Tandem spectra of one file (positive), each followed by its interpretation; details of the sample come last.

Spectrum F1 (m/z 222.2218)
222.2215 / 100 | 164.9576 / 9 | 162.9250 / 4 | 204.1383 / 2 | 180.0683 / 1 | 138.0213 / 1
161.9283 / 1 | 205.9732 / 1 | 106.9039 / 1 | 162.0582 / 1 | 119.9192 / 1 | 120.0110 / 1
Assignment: Ion formula probably C15H28N+. This scan alone may not settle the call. Observed at 5071 s.

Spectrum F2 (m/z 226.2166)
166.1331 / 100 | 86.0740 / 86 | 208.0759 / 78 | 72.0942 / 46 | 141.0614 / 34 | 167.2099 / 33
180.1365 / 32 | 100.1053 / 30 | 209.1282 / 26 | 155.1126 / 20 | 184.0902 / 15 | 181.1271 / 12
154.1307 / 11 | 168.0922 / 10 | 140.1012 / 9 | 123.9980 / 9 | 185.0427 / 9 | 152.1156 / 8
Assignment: Unknown. Observed at 5121 s.

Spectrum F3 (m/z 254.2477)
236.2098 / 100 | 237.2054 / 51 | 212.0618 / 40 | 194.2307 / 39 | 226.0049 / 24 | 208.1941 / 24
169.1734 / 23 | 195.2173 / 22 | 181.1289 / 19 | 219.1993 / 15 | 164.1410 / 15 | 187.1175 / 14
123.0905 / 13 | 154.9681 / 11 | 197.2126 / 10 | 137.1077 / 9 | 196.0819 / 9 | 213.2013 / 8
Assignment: Ion formula probably C16H32NO+. Some main peaks are unassigned, so the spectrum may be mixed. Observed at 5081 s.

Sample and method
Source: Homo sapiens
Mass spectrometer: LTQ Orbitrap Velos
Preparation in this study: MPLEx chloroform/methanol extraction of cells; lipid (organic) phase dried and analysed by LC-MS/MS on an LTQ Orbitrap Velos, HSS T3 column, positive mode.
Run details: material: primary lung fibroblasts; time: 48 h; treatment: mock infection (no virus); method: lipidomics LC-MS/MS, positive mode, HSS T3, LTQ Orbitrap Velos
Project: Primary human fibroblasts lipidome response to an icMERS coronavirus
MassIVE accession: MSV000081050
